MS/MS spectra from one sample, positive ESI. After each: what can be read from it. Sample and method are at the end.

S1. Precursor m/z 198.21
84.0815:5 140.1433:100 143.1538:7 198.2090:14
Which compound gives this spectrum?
Small ions: 143.1538 C8H19N2+, 140.1433 C9H18N+. No formula scored well. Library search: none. Retention 280 s.

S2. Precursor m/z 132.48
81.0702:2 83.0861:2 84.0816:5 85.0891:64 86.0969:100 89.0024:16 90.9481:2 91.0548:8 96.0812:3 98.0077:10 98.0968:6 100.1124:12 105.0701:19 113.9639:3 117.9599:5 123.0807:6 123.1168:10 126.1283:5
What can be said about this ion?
No formula scored well. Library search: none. Retention 283 s.

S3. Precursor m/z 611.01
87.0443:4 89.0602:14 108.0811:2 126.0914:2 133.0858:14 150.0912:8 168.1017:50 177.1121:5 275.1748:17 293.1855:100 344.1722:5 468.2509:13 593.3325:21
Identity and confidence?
Small ions: 150.0912 C9H12NO+, 133.0858 C6H13O3+, 89.0602 C4H9O2+. No formula scored well. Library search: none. Retention 286 s.

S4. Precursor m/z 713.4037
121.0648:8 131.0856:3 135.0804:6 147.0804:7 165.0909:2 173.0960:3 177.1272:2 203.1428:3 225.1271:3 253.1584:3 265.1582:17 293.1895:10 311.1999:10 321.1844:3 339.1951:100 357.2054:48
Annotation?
Small ions: 135.0804 C9H11O+, 121.0648 C8H9O+. No formula scored well. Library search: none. Retention 286 s.

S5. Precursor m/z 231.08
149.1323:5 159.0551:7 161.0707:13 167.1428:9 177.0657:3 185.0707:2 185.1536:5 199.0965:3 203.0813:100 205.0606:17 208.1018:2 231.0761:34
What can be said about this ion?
Reads as calcium adduct ion (CaC11H15N2O+). Retention 286 s.

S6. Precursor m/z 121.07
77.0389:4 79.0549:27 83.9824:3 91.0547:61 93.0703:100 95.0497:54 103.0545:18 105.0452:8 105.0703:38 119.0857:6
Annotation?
No formula scored well. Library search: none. Retention 287 s.

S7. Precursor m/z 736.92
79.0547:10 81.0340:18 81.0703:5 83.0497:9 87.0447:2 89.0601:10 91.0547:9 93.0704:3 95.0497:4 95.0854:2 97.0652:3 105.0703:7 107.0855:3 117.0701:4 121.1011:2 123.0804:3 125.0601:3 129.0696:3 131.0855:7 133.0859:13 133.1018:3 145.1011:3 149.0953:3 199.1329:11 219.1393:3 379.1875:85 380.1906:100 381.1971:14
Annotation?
Small ions: 133.0859 C6H13O3+, 131.0855 C10H11+, 105.0703 C8H9+, 91.0547 C7H7+, 89.0601 C4H9O2+, 83.0497 C5H7O+, 81.0340 C5H5O+, 79.0547 C6H7+. No formula scored well. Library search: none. Retention 288 s.

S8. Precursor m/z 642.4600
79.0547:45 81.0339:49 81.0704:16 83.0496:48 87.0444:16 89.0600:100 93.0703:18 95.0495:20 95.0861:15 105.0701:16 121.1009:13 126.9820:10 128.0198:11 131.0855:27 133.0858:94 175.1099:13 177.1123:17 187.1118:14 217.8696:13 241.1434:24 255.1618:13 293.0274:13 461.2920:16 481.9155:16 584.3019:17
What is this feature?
Small ions: 133.0858 C6H13O3+, 131.0855 C10H11+, 121.1009 C9H13+, 105.0701 C8H9+, 95.0861 C7H11+, 95.0495 C6H7O+, 93.0703 C7H9+, 89.0600 C4H9O2+, 87.0444 C4H7O2+, 83.0496 C5H7O+, 81.0704 C6H9+, 81.0339 C5H5O+, 79.0547 C6H7+. Possible markers: 133.0858 (polyethylene glycol unit), 89.0600 (polyethylene glycol unit). No formula scored well. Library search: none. Retention 290 s.

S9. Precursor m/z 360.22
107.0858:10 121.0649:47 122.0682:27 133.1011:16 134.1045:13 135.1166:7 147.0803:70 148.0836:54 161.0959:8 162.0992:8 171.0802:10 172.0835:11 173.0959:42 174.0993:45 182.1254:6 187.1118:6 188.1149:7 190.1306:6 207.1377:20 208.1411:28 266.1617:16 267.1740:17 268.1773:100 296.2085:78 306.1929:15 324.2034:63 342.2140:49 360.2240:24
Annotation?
Small ions: 135.1166 C10H15+, 133.1011 C10H13+, 121.0649 C8H9O+, 107.0858 C8H11+. No formula scored well. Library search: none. Retention 292 s.

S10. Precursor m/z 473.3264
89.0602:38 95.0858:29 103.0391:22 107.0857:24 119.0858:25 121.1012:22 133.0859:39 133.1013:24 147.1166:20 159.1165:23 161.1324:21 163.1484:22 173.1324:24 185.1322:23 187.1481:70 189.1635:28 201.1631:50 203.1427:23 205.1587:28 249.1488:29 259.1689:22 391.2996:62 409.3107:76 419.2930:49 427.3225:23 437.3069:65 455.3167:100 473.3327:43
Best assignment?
Small ions: 173.1324 C13H17+, 163.1484 C12H19+, 161.1324 C12H17+, 159.1165 C12H15+, 147.1166 C11H15+, 133.1013 C10H13+, 133.0859 C6H13O3+, 121.1012 C9H13+, 119.0858 C9H11+, 107.0857 C8H11+, 103.0391 C4H7O3+, 95.0858 C7H11+, 89.0602 C4H9O2+. Possible markers: 133.0859 (polyethylene glycol unit), 89.0602 (polyethylene glycol unit). No formula scored well. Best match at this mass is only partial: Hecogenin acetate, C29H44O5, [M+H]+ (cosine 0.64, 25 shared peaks). Retention 294 s.

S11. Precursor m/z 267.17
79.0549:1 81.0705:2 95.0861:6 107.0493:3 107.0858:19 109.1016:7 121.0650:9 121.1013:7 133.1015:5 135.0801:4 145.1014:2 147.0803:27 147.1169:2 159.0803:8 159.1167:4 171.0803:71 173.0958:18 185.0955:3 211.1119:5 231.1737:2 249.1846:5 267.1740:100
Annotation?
Small ions: 159.1167 C12H15+, 133.1015 C10H13+, 121.1013 C9H13+, 121.0650 C8H9O+, 109.1016 C8H13+, 107.0858 C8H11+, 95.0861 C7H11+. No formula scored well. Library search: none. Retention 294 s.

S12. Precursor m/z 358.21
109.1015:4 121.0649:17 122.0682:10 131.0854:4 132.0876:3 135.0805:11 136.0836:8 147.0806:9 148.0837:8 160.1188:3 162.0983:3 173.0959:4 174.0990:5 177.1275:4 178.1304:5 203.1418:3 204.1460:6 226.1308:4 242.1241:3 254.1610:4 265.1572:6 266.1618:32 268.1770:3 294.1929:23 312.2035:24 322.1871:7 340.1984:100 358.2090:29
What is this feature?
Small ions: 135.0805 C9H11O+, 121.0649 C8H9O+. No formula scored well. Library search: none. Retention 297 s.

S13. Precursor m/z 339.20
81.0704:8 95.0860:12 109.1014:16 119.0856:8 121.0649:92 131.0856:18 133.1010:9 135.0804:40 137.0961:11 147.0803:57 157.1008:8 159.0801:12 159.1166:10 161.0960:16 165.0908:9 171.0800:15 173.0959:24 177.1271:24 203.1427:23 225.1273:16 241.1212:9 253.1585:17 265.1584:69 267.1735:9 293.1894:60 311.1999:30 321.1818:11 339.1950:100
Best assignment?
Small ions: 159.1166 C12H15+, 137.0961 C9H13O+, 135.0804 C9H11O+, 133.1010 C10H13+, 131.0856 C10H11+, 121.0649 C8H9O+, 119.0856 C9H11+, 109.1014 C8H13+, 95.0860 C7H11+, 81.0704 C6H9+. No formula scored well. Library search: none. Retention 297 s.

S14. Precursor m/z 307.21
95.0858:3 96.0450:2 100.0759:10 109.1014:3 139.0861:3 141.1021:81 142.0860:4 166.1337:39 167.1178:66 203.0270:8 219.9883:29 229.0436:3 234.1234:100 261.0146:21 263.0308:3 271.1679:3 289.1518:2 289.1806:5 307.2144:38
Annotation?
Small ions: 167.1178 C9H15N2O+, 166.1337 C9H16N3+, 141.1021 C7H13N2O+, 100.0759 C5H10NO+. No formula scored well. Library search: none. Retention 298 s.

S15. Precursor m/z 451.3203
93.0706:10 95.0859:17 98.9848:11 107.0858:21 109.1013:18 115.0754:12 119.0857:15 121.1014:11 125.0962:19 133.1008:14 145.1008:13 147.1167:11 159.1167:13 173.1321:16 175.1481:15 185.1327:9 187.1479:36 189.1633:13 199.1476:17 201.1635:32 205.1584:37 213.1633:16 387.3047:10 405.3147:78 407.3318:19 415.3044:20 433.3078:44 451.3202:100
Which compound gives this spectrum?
Small ions: 173.1321 C13H17+, 159.1167 C12H15+, 147.1167 C11H15+, 145.1008 C11H13+, 133.1008 C10H13+, 125.0962 C8H13O+, 121.1014 C9H13+, 119.0857 C9H11+, 115.0754 C6H11O2+, 109.1013 C8H13+, 107.0858 C8H11+, 95.0859 C7H11+, 93.0706 C7H9+. No formula scored well. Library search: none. Retention 299 s.

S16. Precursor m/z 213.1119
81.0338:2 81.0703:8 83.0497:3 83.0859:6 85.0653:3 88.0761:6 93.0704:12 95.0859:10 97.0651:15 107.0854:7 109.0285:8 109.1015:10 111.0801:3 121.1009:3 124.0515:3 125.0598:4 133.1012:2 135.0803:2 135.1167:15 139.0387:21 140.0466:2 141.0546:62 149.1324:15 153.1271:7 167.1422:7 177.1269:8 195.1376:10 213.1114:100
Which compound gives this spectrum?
Small ions: 141.0546 C7H9O3+, 139.0387 C7H7O3+, 135.1167 C10H15+, 125.0598 C7H9O2+, 109.1015 C8H13+, 109.0285 C6H5O2+, 107.0854 C8H11+, 97.0651 C6H9O+, 95.0859 C7H11+, 93.0704 C7H9+, 88.0761 C4H10NO+, 83.0859 C6H11+, 83.0497 C5H7O+, 81.0703 C6H9+. No formula scored well. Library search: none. Retention 300 s.

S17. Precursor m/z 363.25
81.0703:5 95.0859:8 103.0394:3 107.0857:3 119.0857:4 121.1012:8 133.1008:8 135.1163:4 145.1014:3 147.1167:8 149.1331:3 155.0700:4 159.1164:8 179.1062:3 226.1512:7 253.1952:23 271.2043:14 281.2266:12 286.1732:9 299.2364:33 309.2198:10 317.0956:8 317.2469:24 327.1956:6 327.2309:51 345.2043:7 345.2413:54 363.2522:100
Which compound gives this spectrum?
Small ions: 159.1164 C12H15+, 155.0700 C8H11O3+, 149.1331 C11H17+, 147.1167 C11H15+, 145.1014 C11H13+, 135.1163 C10H15+, 133.1008 C10H13+, 121.1012 C9H13+, 119.0857 C9H11+, 107.0857 C8H11+, 103.0394 C4H7O3+, 95.0859 C7H11+, 81.0703 C6H9+. No formula scored well. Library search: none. Retention 301 s.

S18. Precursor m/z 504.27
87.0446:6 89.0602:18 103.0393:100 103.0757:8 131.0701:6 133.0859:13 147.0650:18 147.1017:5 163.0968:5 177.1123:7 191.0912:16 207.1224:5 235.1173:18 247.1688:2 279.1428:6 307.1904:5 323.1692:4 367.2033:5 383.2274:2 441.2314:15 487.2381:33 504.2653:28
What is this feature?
Small ions: 163.0968 C7H15O4+, 133.0859 C6H13O3+, 131.0701 C6H11O3+, 103.0757 C5H11O2+, 103.0393 C4H7O3+, 89.0602 C4H9O2+, 87.0446 C4H7O2+. Possible markers: 89.0602 (polyethylene glycol unit). No formula scored well. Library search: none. Retention 301 s.

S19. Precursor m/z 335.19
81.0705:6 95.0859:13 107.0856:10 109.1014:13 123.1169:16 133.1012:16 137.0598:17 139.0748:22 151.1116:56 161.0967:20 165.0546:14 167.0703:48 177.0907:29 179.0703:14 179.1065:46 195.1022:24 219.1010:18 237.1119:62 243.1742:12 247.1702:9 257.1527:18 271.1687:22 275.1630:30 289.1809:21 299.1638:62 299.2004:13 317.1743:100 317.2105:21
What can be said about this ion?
Small ions: 151.1116 C10H15O+, 133.1012 C10H13+, 123.1169 C9H15+, 109.1014 C8H13+, 107.0856 C8H11+, 95.0859 C7H11+, 81.0705 C6H9+. No formula scored well. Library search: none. Retention 303 s.

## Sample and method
Species: Homo sapiens
Instrument: Q Exactive
This injection: material: feces; method: Q Exactive
Project: AMG SeedGrant
Repository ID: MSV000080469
